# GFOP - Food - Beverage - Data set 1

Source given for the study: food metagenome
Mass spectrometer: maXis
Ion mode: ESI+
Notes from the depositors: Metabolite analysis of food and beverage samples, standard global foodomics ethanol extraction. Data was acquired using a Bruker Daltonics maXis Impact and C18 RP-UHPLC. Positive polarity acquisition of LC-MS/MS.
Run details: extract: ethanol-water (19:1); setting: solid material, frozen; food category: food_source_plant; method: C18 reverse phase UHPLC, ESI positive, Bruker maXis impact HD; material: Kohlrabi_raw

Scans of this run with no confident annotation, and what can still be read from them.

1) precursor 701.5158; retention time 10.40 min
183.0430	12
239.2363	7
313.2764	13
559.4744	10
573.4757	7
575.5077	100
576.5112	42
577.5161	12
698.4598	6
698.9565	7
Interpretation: Composition C39H74O8P+; not identified further. This scan alone may not settle the call.

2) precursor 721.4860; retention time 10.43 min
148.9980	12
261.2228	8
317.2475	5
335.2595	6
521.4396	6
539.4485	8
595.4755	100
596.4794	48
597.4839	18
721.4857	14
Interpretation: [M+H]+ of C41H69O8P; a weak lead is CCC=CCC=CCC=CCC=CCCCCC(=O)OC(COC(=O)CCCCCCCC=CCC=CCCCCC)COP(=O)(O)OCC or something close to it. Likely class: Glycerophospholipids. Estimated probability 0.51.
Assigned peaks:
- 721.4857 precursor
- 595.4755 C39H63O4+
- 539.4485 C36H59O3+
- 335.2595 C21H35O3+
- 317.2475 C21H33O2+
- 261.2228 C18H29O+
Ranked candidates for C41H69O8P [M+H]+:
- CCC=CCC=CCC=CCC=CCCCCC(=O)OC(COC(=O)CCCCCCCC=CCC=CCCCCC)COP(=O)(O)OCC: 0.51
- CCC=CCC=CCC=CCCCCCCCCCC(=O)OC(COC(=O)CCCCCC=CCC=CCC=CCC)COP(=O)(O)OCC: 0.04
- something else: 0.45

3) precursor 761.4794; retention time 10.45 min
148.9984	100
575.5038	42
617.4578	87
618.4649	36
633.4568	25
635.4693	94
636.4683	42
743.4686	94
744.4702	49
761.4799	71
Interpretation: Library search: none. Formula: undetermined. Neutral losses: H2O to 743.4686.

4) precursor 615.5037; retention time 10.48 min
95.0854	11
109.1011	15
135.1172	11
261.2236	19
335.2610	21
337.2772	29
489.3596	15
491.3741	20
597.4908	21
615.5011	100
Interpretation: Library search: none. Formula: undetermined. Neutral losses: H2O to 597.4908. Low-mass fragments fit 135.1172 C10H15+, 109.1011 C8H13+, 95.0854 C7H11+.

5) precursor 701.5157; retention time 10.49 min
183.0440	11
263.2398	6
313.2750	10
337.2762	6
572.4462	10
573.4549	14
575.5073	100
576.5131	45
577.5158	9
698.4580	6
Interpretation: Composition C39H74O8P+; not identified further.

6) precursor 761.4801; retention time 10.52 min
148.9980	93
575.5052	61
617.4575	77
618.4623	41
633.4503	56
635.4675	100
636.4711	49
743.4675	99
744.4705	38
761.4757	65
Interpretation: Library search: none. Formula: undetermined. Neutral losses: H2O to 743.4675.

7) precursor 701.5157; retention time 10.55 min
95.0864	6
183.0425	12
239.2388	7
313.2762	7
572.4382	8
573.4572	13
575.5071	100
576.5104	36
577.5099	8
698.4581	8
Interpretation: Composition C39H74O8P+; not identified further.

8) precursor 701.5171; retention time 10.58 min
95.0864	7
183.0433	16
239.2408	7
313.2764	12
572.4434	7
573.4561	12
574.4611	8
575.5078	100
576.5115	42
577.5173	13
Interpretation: Tentative composition C39H74O8P+. This scan alone may not settle the call.

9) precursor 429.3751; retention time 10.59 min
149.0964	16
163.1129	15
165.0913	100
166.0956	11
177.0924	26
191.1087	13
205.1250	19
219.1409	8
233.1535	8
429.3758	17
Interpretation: Composition C29H49O2+; not identified further. This scan alone may not settle the call. Estimated probability 0.92.
Assigned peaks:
- 429.3758 precursor
- 233.1535 C15H21O2+
- 165.0913 C10H13O2+
- 149.0964 C10H13O+

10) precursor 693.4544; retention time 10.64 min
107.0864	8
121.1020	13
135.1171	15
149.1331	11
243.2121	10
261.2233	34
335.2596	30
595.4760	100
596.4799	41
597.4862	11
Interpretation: Composition C39H66O8P+; not identified further.

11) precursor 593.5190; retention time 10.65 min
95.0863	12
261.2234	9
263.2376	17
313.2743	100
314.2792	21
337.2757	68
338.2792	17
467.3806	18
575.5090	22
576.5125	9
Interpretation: Tentative composition C37H69O5+.
Assigned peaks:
- 337.2757 C21H37O3+
- 313.2743 C19H37O3+
- 263.2376 C18H31O+
- 95.0863 C7H11+

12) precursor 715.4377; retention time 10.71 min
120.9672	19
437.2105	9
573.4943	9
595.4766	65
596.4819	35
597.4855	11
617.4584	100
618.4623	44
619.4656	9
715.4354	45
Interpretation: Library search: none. Formula: undetermined. Neutral losses: H3PO4 to 617.4584.

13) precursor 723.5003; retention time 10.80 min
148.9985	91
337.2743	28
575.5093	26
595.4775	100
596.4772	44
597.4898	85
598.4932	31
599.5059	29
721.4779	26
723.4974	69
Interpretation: Composition C41H72O8P+; not identified further. This scan alone may not settle the call.

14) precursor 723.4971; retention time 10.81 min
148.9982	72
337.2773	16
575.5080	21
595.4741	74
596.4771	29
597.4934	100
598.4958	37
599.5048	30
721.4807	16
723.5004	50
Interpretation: Tentative composition C39H73NaO8P+. Another ion of the same compound would help confirm this.

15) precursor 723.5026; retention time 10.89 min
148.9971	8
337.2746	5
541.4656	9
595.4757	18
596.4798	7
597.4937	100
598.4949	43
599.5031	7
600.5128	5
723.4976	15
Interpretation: C41H72O8P+; most likely C41H71O8P as [M+H]+. No structure assigned.

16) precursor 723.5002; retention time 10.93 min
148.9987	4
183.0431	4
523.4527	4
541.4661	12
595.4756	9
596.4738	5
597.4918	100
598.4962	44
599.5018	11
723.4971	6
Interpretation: C41H72O8P+; most likely C41H71O8P as [M+H]+. No structure assigned.

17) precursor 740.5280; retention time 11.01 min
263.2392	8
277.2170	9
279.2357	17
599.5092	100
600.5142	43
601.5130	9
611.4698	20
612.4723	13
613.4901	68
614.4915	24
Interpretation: Composition C41H75NO8P+; not identified further.

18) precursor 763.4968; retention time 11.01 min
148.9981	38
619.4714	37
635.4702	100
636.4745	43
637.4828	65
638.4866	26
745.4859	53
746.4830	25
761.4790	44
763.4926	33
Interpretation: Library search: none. Formula: undetermined. Neutral losses: H2O to 745.4859.

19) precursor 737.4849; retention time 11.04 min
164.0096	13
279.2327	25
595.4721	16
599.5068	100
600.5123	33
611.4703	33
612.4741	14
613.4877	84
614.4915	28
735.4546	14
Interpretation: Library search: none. Formula: undetermined.

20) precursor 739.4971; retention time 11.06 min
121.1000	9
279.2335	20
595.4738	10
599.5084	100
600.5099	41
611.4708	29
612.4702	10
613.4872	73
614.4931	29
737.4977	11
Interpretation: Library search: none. Formula: undetermined.

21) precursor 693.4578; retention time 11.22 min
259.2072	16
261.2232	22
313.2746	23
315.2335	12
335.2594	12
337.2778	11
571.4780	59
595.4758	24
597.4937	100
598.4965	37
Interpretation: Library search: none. Formula: undetermined.

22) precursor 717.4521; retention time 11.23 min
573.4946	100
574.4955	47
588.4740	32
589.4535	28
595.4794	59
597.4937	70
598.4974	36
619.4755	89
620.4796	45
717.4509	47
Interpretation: Tentative composition C39H67NaO8P+. This scan alone may not settle the call.

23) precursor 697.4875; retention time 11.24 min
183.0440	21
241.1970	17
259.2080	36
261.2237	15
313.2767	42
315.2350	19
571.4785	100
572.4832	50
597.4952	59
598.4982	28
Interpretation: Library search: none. Formula: undetermined.

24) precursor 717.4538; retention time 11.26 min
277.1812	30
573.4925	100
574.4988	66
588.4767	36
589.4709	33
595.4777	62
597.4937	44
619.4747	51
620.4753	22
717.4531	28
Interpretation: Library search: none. Formula: undetermined. Neutral losses: H3PO4 to 619.4747.

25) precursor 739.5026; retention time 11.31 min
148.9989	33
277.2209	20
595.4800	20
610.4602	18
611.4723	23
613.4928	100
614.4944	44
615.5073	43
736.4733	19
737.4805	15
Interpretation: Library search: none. Formula: undetermined. Neutral losses: C5H7NO3 to 610.4602.

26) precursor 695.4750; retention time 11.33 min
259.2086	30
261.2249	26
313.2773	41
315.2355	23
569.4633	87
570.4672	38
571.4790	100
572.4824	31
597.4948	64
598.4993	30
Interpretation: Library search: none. Formula: undetermined. Neutral losses: H3PO4 to 597.4948.

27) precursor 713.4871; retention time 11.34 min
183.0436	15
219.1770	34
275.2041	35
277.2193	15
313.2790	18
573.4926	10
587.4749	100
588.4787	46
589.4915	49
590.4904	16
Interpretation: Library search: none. Formula: undetermined.

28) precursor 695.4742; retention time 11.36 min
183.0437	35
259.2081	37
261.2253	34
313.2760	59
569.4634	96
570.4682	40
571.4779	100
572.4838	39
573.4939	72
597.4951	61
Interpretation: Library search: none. Formula: undetermined. Neutral losses: H3PO4 to 597.4951.

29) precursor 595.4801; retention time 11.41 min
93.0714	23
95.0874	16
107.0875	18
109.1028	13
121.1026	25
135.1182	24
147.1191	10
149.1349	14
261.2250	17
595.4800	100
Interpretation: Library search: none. Formula: undetermined.

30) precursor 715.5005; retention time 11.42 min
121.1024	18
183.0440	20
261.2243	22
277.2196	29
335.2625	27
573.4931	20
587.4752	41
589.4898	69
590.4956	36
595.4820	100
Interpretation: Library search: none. Formula: undetermined.

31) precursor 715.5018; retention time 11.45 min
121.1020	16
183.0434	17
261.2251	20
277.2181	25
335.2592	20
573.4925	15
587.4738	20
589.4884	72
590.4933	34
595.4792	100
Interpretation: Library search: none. Formula: undetermined. Low-mass fragments fit 121.1020 C9H13+.

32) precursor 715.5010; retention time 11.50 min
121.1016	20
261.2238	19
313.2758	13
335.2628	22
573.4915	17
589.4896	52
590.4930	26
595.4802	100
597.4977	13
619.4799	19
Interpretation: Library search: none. Formula: undetermined. Low-mass fragments fit 121.1016 C9H13+.

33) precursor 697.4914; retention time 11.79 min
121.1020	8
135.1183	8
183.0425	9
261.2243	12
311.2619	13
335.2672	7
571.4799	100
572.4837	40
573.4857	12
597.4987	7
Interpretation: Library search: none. Formula: undetermined. Low-mass fragments fit 121.1020 C9H13+.

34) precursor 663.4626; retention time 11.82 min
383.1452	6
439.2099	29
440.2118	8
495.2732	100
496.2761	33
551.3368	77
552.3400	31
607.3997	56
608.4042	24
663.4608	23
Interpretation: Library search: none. Formula candidates: C35H68O9P+, score 0.16. Neutral losses: C4H8 to 607.3997.
